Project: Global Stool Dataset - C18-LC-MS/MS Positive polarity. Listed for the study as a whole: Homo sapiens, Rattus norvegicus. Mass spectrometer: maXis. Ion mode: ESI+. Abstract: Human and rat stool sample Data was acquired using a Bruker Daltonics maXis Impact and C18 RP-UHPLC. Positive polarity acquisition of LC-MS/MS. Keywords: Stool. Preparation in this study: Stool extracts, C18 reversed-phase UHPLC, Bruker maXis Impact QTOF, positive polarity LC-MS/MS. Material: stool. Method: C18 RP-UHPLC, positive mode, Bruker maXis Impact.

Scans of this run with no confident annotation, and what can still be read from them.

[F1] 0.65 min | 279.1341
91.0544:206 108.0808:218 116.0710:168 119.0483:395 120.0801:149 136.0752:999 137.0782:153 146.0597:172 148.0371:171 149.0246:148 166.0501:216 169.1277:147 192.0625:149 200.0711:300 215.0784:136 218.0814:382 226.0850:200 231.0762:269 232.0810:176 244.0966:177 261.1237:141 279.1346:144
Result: Tentatively tyrosyl-proline, NC(Cc1ccc(O)cc1)C(=O)N1CCCC1C(=O)O or a related isomer (C14H18N2O4, [M+H]+). Class: Carboxylic acids and derivatives. A better scan would help confirm this.
Annotated peaks: 279.1346 = precursor | 261.1237 = C14H17N2O3+ loss of H2O | 244.0966 = C14H14NO3+ loss of H2O + NH3 | 231.0762 = C12H11N2O3+ loss of C2H8O | 226.0850 = C14H12NO2+ loss of 2 H2O + NH3 | 218.0814 = C12H12NO3+ loss of C2H7NO | 166.0501 = C8H8NO3+ loss of C6H11NO | 146.0597 = C9H8NO+ loss of C5H11NO3 | 136.0752 = C8H10NO+ loss of C6H9NO3 | 120.0801 = C8H10N+ loss of C6H9NO4 | 119.0483 = C8H7O+ loss of C6H12N2O3 | 116.0710 = C5H10NO2+ loss of C9H9NO2 | 108.0808 = C7H10N+ loss of C7H9NO4 | 91.0544 = C7H7+ loss of C7H12N2O4
Structure candidates for C14H18N2O4 [M+H]+, most likely first: tyrosyl-proline, NC(Cc1ccc(O)cc1)C(=O)N1CCCC1C(=O)O 0.43 | not listed 0.57

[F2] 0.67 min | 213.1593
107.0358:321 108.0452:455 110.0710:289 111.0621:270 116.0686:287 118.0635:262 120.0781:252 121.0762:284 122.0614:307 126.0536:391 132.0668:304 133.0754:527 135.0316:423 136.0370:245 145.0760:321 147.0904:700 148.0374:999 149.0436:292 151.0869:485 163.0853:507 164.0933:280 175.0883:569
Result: Best ion formula, uncertain: C11H21N2O2+. Some main peaks are unassigned, so the spectrum may be mixed.

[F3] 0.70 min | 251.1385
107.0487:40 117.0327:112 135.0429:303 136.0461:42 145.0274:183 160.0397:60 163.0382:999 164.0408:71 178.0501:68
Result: [M+H]+ of C13H18N2O3, probably Caffeoyl putrescin, NCCCCNC(=O)C=Cc1ccc(O)c(O)c1. Class: Cinnamic acids and derivatives.
Annotated peaks: 178.0501 = C9H8NO3+ (*NC(=O)C=Cc1ccc(O)c(O)c1) | 163.0382 = C9H7O3+ caffeoyl acylium | 135.0429 = C8H7O2+ (*C=Cc1ccc(O)c(O)c1) | 117.0327 = C8H5O+ loss of C5H14N2O2 | 107.0487 = C7H7O+ loss of C6H12N2O2
Structure candidates for C13H18N2O3 [M+H]+, most likely first: Caffeoyl putrescin, NCCCCNC(=O)C=Cc1ccc(O)c(O)c1 0.84 | not listed 0.16

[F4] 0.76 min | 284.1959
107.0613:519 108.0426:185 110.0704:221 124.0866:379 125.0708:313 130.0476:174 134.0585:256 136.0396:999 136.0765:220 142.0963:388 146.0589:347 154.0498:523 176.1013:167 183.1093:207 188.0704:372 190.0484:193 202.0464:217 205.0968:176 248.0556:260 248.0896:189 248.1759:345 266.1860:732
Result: Best ion formula, uncertain: C14H26N3O3+. This spectrum alone may not be enough to confirm it.

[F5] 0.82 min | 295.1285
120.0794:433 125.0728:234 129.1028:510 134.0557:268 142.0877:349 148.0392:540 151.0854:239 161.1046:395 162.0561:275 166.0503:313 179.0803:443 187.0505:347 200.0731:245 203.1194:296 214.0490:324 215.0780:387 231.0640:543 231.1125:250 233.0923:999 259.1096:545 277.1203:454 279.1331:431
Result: C14H19N2O5+; most likely C14H18N2O5 as [M+H]+. No structure assigned.

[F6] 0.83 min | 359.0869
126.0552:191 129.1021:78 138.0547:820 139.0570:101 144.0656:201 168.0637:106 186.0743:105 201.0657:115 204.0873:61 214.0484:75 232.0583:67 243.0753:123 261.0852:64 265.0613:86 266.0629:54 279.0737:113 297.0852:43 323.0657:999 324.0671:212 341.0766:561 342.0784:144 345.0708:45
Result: C17H15N2O7+; most likely C17H14N2O7 as [M+H]+. No structure assigned.
Annotated peaks: 345.0708 = C16H13N2O7+ loss of CH2 | 341.0766 = C17H13N2O6+ loss of H2O | 323.0657 = C17H11N2O5+ loss of 2 H2O | 297.0852 = C16H13N2O4+ loss of CH2O3 | 279.0737 = C13H13NO6+• | 265.0613 = C15H9N2O3+ loss of C2H6O4 | 261.0852 = C13H13N2O4+ loss of C4H2O3 | 243.0753 = C13H11N2O3+ loss of C4H4O4 | 214.0484 = C12H8NO3+ loss of C5H7NO4 | 201.0657 = C11H9N2O2+ loss of C6H6O5 | 138.0547 = C7H8NO2+ | 126.0552 = C6H8NO2+

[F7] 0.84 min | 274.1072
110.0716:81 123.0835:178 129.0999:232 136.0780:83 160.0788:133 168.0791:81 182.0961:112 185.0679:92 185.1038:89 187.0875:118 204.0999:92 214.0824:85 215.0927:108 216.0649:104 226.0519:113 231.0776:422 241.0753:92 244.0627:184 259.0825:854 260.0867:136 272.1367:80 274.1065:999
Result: Best ion formula, uncertain: C15H16NO4+.

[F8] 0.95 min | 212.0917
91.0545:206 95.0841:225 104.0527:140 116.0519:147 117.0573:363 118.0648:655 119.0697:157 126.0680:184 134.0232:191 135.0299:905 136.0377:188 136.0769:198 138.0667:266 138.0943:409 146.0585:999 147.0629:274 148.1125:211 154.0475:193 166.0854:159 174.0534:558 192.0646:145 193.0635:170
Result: Precursor loses CH2O2 to 166.0854. Low-mass fragments fit 118.0648 C8H8N+, 91.0545 C7H7+. Often a marker: 91.0545 (benzyl or tropylium); isomers are possible. No confident formula. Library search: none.

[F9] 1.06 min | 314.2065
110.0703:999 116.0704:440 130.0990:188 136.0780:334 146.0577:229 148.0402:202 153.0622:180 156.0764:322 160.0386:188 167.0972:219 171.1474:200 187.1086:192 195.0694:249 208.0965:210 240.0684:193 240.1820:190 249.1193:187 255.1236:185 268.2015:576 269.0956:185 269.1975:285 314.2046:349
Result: Best ion formula, uncertain: C15H28N3O4+. A better scan would help confirm this.

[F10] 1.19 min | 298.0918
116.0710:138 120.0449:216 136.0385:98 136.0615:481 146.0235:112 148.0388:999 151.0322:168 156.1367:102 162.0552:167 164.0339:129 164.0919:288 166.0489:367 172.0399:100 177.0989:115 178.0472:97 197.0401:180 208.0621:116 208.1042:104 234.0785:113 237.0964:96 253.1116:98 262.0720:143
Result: Best ion formula, uncertain: C13H16NO7+.
Annotated peaks: 166.0489 = C8H8NO3+ loss of C5H8O4 | 164.0339 = C8H6NO3+ loss of C5H10O4 | 162.0552 = C9H8NO2+ loss of C4H8O5 | 148.0388 = C8H6NO2+ loss of C5H10O5 | 136.0385 = C7H6NO2+ loss of C6H10O5 | 120.0449 = C7H6NO+ loss of C6H10O6 | 116.0710 = C5H10NO2+ loss of C8H6O5

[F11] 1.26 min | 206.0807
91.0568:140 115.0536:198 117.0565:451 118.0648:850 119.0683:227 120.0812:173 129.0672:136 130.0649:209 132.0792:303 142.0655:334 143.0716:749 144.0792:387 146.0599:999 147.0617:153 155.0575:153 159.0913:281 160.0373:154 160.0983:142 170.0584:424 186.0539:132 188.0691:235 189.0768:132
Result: C11H12NO3+; most likely C11H11NO3 as [M+H]+. No structure assigned. A better scan would help confirm this.
Annotated peaks: 189.0768 = C11H11NO2+• | 188.0691 = C11H10NO2+ loss of H2O | 155.0575 = C7H9NO3+• | 146.0599 = C9H8NO+ loss of C2H4O2 | 143.0716 = C10H9N+• | 142.0655 = C10H8N+ loss of CH2O2 + H2O | 130.0649 = C9H8N+ loss of C2H4O3 | 120.0812 = C8H10N+ loss of C3H2O3 | 118.0648 = C8H8N+ loss of C3H4O3 | 117.0565 = C8H7N+• | 115.0536 = C9H7+ loss of C2H5NO3
Structure candidates for C11H11NO3 [M+H]+, most likely first: Indolelactic acid, O=C(O)C(O)Cc1c[nH]c2ccccc12 0.18 | not listed 0.82

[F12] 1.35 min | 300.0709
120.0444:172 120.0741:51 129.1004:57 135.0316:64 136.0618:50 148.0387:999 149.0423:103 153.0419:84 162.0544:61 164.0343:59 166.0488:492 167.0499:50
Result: C12H14NO8+; most likely C12H13NO8 as [M+H]+. No structure assigned.
Annotated peaks: 166.0488 = C8H8NO3+ loss of C4H6O5 | 164.0343 = C8H6NO3+ loss of C4H8O5 | 162.0544 = C9H8NO2+ loss of C3H6O6 | 148.0387 = C8H6NO2+ loss of C4H8O6 | 120.0444 = C7H6NO+ loss of C5H8O7

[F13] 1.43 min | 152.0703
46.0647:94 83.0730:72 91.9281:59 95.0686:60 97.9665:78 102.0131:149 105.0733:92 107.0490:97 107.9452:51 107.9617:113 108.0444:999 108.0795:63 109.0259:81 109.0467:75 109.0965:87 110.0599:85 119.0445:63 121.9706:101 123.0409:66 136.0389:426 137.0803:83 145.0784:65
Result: C8H10NO2+; most likely C8H9NO2 as [M+H]+. No structure assigned.
Annotated peaks: 136.0389 = C7H6NO2+ loss of CH4 | 110.0599 = C6H8NO+ loss of C2H2O | 108.0795 = C7H10N+ loss of CO2 | 108.0444 = C6H6NO+ loss of C2H4O | 107.0490 = C7H7O+ loss of CH3NO

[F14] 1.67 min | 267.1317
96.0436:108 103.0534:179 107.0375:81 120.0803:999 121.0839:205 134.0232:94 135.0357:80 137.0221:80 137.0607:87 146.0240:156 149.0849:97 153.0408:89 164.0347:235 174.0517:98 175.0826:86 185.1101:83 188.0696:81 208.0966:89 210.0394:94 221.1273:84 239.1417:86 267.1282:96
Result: Best ion formula, uncertain: C13H19N2O4+. A better scan would help confirm this.
Annotated peaks: 221.1273 = C12H17N2O2+ loss of CH2O2 | 208.0966 = C11H14NO3+ loss of C2H5NO | 188.0696 = C11H10NO2+ loss of C2H9NO2 | 137.0221 = C7H5O3+ loss of C6H14N2O | 134.0232 = C7H4NO2+ loss of C6H15NO2 | 120.0803 = C8H10N+ loss of C5H9NO4 | 103.0534 = C8H7+ loss of C5H12N2O4 | 96.0436 = C5H6NO+ loss of C8H13NO3

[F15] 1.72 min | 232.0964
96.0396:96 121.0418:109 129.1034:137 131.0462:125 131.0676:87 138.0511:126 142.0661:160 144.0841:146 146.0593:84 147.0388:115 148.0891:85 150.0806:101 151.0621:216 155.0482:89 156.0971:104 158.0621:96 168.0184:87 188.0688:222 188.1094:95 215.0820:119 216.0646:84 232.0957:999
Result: Best ion formula, uncertain: C13H14NO3+. A better scan would help confirm this.

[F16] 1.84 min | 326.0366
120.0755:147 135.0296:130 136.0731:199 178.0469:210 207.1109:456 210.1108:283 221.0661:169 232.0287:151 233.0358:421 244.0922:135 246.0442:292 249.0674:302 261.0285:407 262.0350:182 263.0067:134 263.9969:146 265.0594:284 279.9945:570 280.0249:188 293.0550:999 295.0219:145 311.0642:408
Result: Best ion formula, uncertain: C11H12N5O3S2+.

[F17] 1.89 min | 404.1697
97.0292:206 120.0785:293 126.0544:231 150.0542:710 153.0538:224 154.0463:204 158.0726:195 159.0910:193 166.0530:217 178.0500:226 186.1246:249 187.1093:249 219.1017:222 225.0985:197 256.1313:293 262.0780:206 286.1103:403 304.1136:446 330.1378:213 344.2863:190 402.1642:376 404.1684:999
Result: Low-mass fragments fit 159.0910 C10H11N2+. Often a marker: 159.0910 (tryptophan immonium); isomers are possible. No confident formula. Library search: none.

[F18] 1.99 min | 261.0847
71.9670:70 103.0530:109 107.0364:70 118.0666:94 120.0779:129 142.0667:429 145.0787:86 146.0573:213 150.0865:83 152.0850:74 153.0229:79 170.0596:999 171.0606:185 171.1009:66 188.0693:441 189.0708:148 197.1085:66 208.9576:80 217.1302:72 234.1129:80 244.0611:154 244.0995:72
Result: Low-mass fragments fit 103.0530 C8H7+. No confident formula. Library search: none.

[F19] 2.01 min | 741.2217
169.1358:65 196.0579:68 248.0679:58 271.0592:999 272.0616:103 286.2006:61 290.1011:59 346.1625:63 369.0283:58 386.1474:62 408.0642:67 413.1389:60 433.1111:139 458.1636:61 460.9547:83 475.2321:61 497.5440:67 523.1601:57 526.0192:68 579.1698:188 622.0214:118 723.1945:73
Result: C33H41O19+; most likely C33H40O19 as [M+H]+. No structure assigned.
Annotated peaks: 579.1698 = C27H31O14+ loss of C6H10O5 | 475.2321 = C26H35O8+ | 433.1111 = C21H21O10+ | 369.0283 = C11H13O14+ | 271.0592 = C15H11O5+

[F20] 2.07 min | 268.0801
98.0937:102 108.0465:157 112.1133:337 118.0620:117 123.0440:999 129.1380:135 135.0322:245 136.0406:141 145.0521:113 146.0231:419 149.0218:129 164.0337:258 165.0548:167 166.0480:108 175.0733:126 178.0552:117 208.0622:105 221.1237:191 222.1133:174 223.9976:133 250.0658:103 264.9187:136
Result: Best ion formula, uncertain: C12H14NO6+.

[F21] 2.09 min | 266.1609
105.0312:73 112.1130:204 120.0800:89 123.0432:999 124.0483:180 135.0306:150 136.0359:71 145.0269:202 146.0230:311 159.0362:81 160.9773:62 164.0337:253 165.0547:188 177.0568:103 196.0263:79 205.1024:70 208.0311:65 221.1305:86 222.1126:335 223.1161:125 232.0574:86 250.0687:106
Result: Low-mass fragments fit 120.0800 C8H10N+. No confident formula. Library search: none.

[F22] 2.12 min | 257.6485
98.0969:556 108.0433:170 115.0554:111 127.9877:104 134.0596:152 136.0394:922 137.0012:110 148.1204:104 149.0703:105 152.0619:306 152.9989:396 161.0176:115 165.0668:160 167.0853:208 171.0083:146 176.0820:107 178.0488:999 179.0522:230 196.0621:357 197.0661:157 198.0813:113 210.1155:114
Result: No confident formula. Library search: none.
